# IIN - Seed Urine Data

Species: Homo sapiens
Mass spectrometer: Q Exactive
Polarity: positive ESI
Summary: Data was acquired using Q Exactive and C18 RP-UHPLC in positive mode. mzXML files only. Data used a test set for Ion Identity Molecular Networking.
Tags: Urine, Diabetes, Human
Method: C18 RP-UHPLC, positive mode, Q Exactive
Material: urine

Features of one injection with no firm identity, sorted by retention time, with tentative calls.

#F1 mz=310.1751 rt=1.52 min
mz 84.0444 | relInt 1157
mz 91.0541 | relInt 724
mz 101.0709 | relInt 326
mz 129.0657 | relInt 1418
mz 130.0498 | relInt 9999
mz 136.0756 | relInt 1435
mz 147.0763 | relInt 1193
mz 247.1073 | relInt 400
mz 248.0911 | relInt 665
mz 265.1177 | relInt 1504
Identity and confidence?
Tentative composition C15H24N3O4+. Class: Carboxylic acids and derivatives.
Peak formulas, by exact mass: 265.1177 C13H17N2O4+ | 147.0763 C5H11N2O3+ | 136.0756 C8H10NO+ | 130.0498 C5H8NO3+ | 129.0657 C5H9N2O2+ | 91.0541 C7H7+ | 84.0444 C4H6NO+

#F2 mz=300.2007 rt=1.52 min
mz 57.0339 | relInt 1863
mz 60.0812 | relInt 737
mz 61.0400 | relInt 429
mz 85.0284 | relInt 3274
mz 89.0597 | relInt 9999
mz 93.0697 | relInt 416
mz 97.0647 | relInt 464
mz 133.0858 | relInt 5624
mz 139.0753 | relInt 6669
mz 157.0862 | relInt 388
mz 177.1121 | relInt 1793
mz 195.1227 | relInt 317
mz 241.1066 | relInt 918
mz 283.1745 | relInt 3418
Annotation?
Tentative composition C12H30NO7+. A better scan would help confirm this.
Peak formulas, by exact mass: 283.1745 C12H27O7+ | 139.0753 C8H11O2+ | 133.0858 C6H13O3+ | 97.0647 C6H9O+ | 93.0697 C7H9+ | 89.0597 C4H9O2+ | 85.0284 C4H5O2+ | 57.0339 C3H5O+
Structure candidates for C12H26O7 [M+NH4]+, most likely first: Hexaethylene glycol, OCCOCCOCCOCCOCCOCCO: 25% | COC(COCCOCCOCC(OC)OC)OC: 3% | other: 72%

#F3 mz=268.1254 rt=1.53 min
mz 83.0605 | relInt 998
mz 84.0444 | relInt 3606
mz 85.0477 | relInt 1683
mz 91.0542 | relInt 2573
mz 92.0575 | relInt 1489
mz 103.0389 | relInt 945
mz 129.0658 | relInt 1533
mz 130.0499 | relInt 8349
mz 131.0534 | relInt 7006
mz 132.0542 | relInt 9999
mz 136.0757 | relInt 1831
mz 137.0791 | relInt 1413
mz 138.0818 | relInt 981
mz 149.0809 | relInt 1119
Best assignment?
Small ions: 130.0499 C5H8NO3+, 129.0658 C5H9N2O2+, 103.0389 C4H7O3+, 84.0444 C4H6NO+, 83.0605 C4H7N2+. Often a marker: 84.0444 (glutamate or glutamine fragment); isomers are possible.

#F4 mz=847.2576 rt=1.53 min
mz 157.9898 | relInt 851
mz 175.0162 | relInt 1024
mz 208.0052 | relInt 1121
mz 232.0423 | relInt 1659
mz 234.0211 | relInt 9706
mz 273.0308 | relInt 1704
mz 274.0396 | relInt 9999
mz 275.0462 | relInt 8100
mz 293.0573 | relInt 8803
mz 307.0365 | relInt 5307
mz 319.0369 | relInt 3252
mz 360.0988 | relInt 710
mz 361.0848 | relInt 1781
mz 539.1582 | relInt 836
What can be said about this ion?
[2M+Na]+ of C15H20N6O8; a weak lead is N6-Threonylcarbamoyladenosine, CC(O)C(NC(=O)Nc1ncnc2c1ncn2C1OC(CO)C(O)C1O)C(=O)O or something close to it. Another ion of the same compound would help confirm this.

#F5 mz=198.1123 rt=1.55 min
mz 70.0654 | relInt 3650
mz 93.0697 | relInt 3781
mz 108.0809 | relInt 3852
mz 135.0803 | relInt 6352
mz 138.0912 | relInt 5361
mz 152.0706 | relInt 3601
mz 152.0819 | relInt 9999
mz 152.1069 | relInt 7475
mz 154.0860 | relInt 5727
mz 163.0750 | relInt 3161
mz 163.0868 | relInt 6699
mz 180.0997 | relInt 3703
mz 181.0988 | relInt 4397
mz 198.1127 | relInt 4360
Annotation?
The ion is C10H16NO3+.
Peak formulas, by exact mass: 198.1127 C10H16NO3+ precursor | 163.0750 C10H11O2+ | 154.0860 C8H12NO2+ | 152.1069 C9H14NO+ | 152.0706 C8H10NO2+ | 138.0912 C8H12NO+ | 135.0803 C9H11O+ | 108.0809 C7H10N+ | 93.0697 C7H9+ | 70.0654 C4H8N+

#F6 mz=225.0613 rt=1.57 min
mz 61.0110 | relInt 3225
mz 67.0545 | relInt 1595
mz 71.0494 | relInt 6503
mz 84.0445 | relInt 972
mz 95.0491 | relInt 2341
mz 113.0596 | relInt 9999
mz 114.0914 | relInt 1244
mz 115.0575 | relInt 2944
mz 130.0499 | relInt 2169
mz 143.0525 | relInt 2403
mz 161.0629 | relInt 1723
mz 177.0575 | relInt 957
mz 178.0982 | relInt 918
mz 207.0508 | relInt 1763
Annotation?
C8H17O3S2+; most likely C8H16O3S2 as [M+H]+. No structure assigned.
Peak formulas, by exact mass: 207.0508 C8H15O2S2+ | 177.0575 C7H13O3S+ | 161.0629 C7H13O2S+ | 143.0525 C7H11OS+ | 115.0575 C6H11S+ | 113.0596 C6H9O2+ | 95.0491 C6H7O+ | 71.0494 C4H7O+ | 67.0545 C5H7+ | 61.0110 C2H5S+

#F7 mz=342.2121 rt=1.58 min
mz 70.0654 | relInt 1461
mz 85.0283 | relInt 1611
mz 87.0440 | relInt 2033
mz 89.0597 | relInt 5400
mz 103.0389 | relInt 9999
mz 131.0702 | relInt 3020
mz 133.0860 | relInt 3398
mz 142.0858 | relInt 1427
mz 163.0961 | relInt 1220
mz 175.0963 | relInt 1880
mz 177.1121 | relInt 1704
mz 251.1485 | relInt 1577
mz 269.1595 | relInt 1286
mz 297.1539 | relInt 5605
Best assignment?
[M+NH4]+ of C14H28O8; a weak lead is CCOC(=O)COCCOCCOCCOCCOCCO or something close to it.
Peak formulas, by exact mass: 297.1539 C12H25O8+ | 269.1595 C11H25O7+ | 251.1485 C11H23O6+ | 177.1121 C8H17O4+ | 175.0963 C8H15O4+ | 163.0961 C7H15O4+ | 133.0860 C6H13O3+ | 131.0702 C6H11O3+ | 103.0389 C4H7O3+ | 89.0597 C4H9O2+ | 87.0440 C4H7O2+ | 85.0283 C4H5O2+
Structure candidates for C14H28O8 [M+NH4]+, most likely first: CCOC(=O)COCCOCCOCCOCCOCCO: 42% | other: 58%

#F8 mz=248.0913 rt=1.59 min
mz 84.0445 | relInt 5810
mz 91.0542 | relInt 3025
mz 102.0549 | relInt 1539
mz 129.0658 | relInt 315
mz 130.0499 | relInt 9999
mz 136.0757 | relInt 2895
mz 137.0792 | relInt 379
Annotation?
[M+H-H2O]+ of C13H15NO5; a weak lead is N-Phenylacetylglutamic acid, O=C(O)CCC(NC(=O)Cc1ccccc1)C(=O)O or something close to it. Class: Carboxylic acids and derivatives.
Peak formulas, by exact mass: 136.0757 C8H10NO+ | 130.0499 C5H8NO3+ | 102.0549 C4H8NO2+ | 91.0542 C7H7+ | 84.0445 C4H6NO+
Structure candidates for C13H15NO5 [M+H-H2O]+, most likely first: N-Phenylacetylglutamic acid, O=C(O)CCC(NC(=O)Cc1ccccc1)C(=O)O: 45% | other: 55%

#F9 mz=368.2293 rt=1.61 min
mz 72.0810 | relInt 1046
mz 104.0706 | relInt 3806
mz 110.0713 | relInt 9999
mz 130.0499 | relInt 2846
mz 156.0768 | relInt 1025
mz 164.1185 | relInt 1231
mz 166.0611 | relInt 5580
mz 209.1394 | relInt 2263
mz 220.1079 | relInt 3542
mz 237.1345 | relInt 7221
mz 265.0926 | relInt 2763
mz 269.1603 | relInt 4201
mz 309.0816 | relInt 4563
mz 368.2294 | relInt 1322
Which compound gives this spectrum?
[M+H]+ of C17H29N5O4; a weak lead is CC(C)CC(NC(=O)C(Cc1cnc[nH]1)NC(=O)C(N)C(C)C)C(=O)O or something close to it.
Peak formulas, by exact mass: 368.2294 C17H30N5O4+ precursor | 269.1603 C12H21N4O3+ | 237.1345 C11H17N4O2+ | 220.1079 C11H14N3O2+ | 209.1394 C10H17N4O+ | 166.0611 C7H8N3O2+ | 164.1185 C9H14N3+ | 156.0768 C6H10N3O2+ | 130.0499 C5H8NO3+ | 110.0713 C5H8N3+ | 104.0706 C4H10NO2+ | 72.0810 C4H10N+

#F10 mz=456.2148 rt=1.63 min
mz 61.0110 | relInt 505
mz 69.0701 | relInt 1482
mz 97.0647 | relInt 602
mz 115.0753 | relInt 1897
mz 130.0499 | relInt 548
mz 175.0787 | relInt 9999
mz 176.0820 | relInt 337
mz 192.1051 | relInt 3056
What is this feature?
Ranked ion formulas (unconfirmed): C21H34N3O6S+ (score 0.17, explains 100%). Small ions: 130.0499 C5H8NO3+, 115.0753 C6H11O2+, 97.0647 C6H9O+, 69.0701 C5H9+.

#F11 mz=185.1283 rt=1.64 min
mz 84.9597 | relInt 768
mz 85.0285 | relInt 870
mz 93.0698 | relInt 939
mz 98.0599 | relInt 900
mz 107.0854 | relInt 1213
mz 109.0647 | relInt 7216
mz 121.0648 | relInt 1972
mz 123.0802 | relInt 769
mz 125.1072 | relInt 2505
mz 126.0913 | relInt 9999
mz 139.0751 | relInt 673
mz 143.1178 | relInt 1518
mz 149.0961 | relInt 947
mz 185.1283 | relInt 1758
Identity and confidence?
C9H17N2O2+; most likely C9H16N2O2 as [M+H]+. No structure assigned.
Peak formulas, by exact mass: 185.1283 C9H17N2O2+ precursor | 143.1178 C7H15N2O+ | 139.0751 C8H11O2+ | 126.0913 C7H12NO+ | 125.1072 C7H13N2+ | 123.0802 C8H11O+ | 121.0648 C8H9O+ | 109.0647 C7H9O+ | 107.0854 C8H11+ | 98.0599 C5H8NO+ | 93.0698 C7H9+ | 85.0285 C4H5O2+

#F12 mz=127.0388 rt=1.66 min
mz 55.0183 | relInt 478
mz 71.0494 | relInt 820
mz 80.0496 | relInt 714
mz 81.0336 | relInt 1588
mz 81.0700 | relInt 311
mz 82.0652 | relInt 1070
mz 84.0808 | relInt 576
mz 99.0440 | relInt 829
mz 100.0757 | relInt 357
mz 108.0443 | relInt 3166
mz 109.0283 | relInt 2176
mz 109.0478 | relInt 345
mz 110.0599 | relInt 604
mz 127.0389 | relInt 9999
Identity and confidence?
Losses from the precursor: H2O to 109.0283, CO to 99.0440, CH2O2 to 81.0336. Small ions: 109.0283 C6H5O2+, 99.0440 C5H7O2+, 81.0336 C5H5O+, 71.0494 C4H7O+, 55.0183 C3H3O+.

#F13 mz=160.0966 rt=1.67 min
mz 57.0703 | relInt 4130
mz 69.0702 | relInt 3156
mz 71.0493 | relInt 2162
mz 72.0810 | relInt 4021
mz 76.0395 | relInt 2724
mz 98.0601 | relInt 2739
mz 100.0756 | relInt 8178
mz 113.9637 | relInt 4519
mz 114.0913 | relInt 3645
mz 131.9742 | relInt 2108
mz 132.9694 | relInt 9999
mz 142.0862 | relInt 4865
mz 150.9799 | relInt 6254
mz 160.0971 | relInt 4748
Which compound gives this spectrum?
C7H14NO3+; most likely C7H13NO3 as [M+H]+. No structure assigned.
Peak formulas, by exact mass: 160.0971 C7H14NO3+ precursor | 142.0862 C7H12NO2+ | 114.0913 C6H12NO+ | 100.0756 C5H10NO+ | 98.0601 C5H8NO+ | 76.0395 C2H6NO2+ | 72.0810 C4H10N+ | 71.0493 C4H7O+ | 69.0702 C5H9+ | 57.0703 C4H9+
Structure candidates for C7H13NO3 [M+H]+, most likely first: Gly-C5:0, CCCCC(=O)NCC(=O)O: 4% | Isovalerylglycine, CC(C)CC(=O)NCC(=O)O: 4% | 2-methylbutyrylglycine, CCC(C)C(=O)NCC(=O)O: 3% | other: 89%

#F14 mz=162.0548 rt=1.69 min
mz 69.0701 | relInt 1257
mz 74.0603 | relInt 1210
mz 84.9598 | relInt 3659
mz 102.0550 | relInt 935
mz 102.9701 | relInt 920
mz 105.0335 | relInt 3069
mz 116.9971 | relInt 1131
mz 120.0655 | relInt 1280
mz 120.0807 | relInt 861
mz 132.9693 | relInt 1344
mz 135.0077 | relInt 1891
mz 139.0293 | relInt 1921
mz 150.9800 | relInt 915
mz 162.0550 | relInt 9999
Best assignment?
Tentative composition C9H8NO2+.

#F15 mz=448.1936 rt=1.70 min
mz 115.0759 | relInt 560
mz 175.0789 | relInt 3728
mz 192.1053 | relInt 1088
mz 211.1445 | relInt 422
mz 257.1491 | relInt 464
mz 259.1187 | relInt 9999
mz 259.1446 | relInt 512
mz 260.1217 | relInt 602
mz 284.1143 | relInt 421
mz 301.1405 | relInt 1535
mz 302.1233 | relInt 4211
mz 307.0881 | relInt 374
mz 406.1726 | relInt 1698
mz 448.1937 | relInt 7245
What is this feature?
[M+H]+ of C19H25N7O6; best candidate, uncertain: NC1=NC2NCC(CNc3ccc(C(=O)NC(CCC(=O)O)C(=O)O)cc3)NC2C(=O)N1.
Peak formulas, by exact mass: 448.1937 C19H26N7O6+ precursor | 406.1726 C18H24N5O6+ | 302.1233 C14H16N5O3+ | 284.1143 C14H14N5O2+ | 259.1446 C15H19N2O2+ | 257.1491 C12H21N2O4+ | 211.1445 C11H19N2O2+ | 115.0759 C6H11O2+
Structure candidates for C19H25N7O6 [M+H]+, most likely first: NC1=NC2NCC(CNc3ccc(C(=O)NC(CCC(=O)O)C(=O)O)cc3)NC2C(=O)N1: 56% | other: 44%

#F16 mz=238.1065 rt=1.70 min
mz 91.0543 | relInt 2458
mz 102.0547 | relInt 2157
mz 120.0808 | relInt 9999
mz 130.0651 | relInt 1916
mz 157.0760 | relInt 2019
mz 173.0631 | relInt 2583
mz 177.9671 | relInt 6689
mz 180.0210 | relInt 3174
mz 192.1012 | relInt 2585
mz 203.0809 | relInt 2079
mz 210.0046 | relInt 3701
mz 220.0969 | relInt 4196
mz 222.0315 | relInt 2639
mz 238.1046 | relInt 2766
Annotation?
The ion is C12H16NO4+. A better scan would help confirm this. Some main peaks are unassigned, so the spectrum may be mixed.

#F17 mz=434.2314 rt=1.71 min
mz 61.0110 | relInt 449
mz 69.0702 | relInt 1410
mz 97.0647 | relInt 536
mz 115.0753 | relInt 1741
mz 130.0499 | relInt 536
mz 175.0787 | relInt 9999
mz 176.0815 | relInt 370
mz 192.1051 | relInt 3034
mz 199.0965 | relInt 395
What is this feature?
Ranked ion formulas (unconfirmed): C19H36N3O6S+ (score 0.64, explains 100%). If right, neutral C19H35N3O6S, [M+H]+. If C19H36N3O6S+: assigned ions: 192.1051 C8H18NO2S+, 175.0787 C8H15O2S+, 130.0499 C5H8NO3+, 115.0753 C6H11O2+, 97.0647 C6H9O+, 69.0702 C5H9+, 61.0110 C2H5S+.

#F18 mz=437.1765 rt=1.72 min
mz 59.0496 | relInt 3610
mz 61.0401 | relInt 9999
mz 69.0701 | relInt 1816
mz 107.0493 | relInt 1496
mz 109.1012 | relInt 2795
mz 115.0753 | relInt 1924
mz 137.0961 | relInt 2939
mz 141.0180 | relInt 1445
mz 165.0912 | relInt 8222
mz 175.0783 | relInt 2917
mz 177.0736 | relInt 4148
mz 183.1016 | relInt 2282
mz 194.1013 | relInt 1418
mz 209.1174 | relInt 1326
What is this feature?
Tentative composition C17H29N2O11+.
Peak formulas, by exact mass: 209.1174 C12H17O3+ | 194.1013 C7H16NO5+ | 183.1016 C10H15O3+ | 165.0912 C10H13O2+ | 141.0180 C6H5O4+ | 137.0961 C9H13O+ | 115.0753 C6H11O2+ | 109.1012 C8H13+ | 107.0493 C7H7O+ | 69.0701 C5H9+ | 59.0496 C3H7O+

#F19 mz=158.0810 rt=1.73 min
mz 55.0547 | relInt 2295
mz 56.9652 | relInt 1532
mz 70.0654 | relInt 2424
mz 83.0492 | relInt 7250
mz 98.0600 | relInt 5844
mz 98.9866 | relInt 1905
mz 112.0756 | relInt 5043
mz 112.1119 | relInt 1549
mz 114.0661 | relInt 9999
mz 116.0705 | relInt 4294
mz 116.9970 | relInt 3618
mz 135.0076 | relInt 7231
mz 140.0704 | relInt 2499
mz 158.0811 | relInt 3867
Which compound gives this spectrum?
C7H12NO3+; most likely C7H11NO3 as [M+H]+. No structure assigned.
Peak formulas, by exact mass: 158.0811 C7H12NO3+ precursor | 140.0704 C7H10NO2+ | 116.0705 C5H10NO2+ | 112.0756 C6H10NO+ | 98.0600 C5H8NO+ | 83.0492 C5H7O+ | 70.0654 C4H8N+ | 55.0547 C4H7+

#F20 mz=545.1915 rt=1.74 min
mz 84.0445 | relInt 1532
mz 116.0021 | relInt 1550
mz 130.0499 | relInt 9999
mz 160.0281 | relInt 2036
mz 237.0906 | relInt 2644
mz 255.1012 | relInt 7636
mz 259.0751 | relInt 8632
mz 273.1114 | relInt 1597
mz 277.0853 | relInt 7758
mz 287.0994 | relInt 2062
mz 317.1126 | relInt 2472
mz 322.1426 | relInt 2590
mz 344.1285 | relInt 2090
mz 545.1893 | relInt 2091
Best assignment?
Small ions: 130.0499 C5H8NO3+, 84.0445 C4H6NO+. Often a marker: 84.0445 (glutamate or glutamine fragment); isomers are possible.

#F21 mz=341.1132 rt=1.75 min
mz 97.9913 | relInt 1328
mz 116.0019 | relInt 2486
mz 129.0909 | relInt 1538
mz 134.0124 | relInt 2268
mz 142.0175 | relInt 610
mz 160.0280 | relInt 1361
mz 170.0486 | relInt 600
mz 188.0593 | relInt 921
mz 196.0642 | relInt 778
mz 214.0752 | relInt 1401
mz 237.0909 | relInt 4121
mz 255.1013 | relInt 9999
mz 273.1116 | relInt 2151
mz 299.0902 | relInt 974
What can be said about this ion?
Reads as metal adduct ion.

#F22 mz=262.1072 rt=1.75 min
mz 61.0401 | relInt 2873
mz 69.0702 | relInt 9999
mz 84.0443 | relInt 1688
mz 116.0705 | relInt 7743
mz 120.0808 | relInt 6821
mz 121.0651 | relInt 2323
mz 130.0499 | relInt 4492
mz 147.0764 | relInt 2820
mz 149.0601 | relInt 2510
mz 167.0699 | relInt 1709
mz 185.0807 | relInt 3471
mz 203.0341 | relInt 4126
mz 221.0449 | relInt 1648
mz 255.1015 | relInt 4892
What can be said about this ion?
Tentative composition C14H16NO4+.
Peak formulas, by exact mass: 203.0341 C11H7O4+ | 185.0807 C9H13O4+ | 167.0699 C9H11O3+ | 149.0601 C9H9O2+ | 130.0499 C5H8NO3+ | 121.0651 C8H9O+ | 120.0808 C8H10N+ | 116.0705 C5H10NO2+ | 84.0443 C4H6NO+ | 69.0702 C5H9+

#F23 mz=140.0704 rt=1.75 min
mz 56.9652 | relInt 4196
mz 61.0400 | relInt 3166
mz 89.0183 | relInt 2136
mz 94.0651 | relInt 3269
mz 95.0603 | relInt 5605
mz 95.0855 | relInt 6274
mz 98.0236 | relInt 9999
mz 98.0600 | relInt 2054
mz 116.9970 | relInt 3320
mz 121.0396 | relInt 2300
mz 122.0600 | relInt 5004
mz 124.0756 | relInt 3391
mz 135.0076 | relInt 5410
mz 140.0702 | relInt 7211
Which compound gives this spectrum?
The ion is C7H10NO2+.

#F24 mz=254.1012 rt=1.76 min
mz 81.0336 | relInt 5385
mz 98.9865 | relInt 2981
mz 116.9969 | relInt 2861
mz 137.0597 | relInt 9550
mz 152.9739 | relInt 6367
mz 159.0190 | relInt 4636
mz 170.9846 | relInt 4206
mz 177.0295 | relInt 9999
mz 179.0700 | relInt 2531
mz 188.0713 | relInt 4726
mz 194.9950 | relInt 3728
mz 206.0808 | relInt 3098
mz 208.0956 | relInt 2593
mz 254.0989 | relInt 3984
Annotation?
Tentative composition C12H16NO5+.
Peak formulas, by exact mass: 206.0808 C11H12NO3+ | 188.0713 C11H10NO2+ | 179.0700 C10H11O3+ | 137.0597 C8H9O2+ | 81.0336 C5H5O+

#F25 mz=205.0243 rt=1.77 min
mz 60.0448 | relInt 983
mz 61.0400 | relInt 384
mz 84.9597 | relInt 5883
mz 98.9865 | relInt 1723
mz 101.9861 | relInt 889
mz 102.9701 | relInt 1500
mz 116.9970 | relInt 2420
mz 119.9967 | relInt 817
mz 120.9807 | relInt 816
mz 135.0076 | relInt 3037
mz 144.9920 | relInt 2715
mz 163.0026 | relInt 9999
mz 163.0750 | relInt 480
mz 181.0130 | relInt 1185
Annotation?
Likely calcium adduct ion: CaC3H9N4O4+.

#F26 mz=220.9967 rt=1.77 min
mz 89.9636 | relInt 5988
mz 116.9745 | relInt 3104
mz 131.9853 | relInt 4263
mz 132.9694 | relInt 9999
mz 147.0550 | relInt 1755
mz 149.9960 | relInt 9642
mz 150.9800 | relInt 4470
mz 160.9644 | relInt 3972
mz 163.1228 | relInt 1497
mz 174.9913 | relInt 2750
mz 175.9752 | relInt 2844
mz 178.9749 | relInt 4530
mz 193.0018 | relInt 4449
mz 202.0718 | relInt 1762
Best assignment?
Reads as inorganic or metal-containing ion.

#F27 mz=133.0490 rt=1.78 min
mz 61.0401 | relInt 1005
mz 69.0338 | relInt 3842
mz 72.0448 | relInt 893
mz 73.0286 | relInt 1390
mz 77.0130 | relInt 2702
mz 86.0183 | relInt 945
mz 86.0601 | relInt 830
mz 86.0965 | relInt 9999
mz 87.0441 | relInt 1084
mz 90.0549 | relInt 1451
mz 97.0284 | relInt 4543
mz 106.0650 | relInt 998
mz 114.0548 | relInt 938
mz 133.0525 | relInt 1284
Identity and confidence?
Losses from the precursor: 2 H2O to 97.0284, CH2O2 to 87.0441, C2H4O2 to 73.0286, CH2O2 + H2O to 69.0338. Small ions: 87.0441 C4H7O2+, 73.0286 C3H5O2+, 72.0448 C3H6NO+, 69.0338 C4H5O+.

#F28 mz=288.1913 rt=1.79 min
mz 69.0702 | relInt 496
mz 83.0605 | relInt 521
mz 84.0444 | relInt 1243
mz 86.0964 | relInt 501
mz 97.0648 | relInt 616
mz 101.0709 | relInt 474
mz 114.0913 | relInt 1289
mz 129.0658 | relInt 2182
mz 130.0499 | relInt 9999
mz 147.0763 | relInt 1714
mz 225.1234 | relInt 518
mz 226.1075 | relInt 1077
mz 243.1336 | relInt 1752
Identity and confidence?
Likely the lipid FA 8:1 amide of glutamine (C13H22N2O4, [M+NH4]+).
Peak formulas, by exact mass: 243.1336 C11H19N2O4+ | 225.1234 C11H17N2O3+ | 147.0763 C5H11N2O3+ | 130.0499 C5H8NO3+ | 129.0658 C5H9N2O2+ | 114.0913 C6H12NO+ | 101.0709 C4H9N2O+ | 97.0648 C6H9O+ | 86.0964 C5H12N+ | 84.0444 C4H6NO+ | 83.0605 C4H7N2+ | 69.0702 C5H9+

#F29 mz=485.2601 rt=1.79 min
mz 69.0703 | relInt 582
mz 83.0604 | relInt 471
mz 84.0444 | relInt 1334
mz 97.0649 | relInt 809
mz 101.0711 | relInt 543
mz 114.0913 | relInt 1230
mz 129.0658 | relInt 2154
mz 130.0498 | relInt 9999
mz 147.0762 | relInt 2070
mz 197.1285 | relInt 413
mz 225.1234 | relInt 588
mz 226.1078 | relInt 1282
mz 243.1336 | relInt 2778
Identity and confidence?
Tentative composition C22H37N4O8+.
Peak formulas, by exact mass: 243.1336 C11H19N2O4+ | 226.1078 C11H16NO4+ | 225.1234 C11H17N2O3+ | 197.1285 C10H17N2O2+ | 147.0762 C5H11N2O3+ | 130.0498 C5H8NO3+ | 129.0658 C5H9N2O2+ | 114.0913 C6H12NO+ | 101.0711 C4H9N2O+ | 97.0649 C6H9O+ | 84.0444 C4H6NO+ | 83.0604 C4H7N2+ | 69.0703 C5H9+
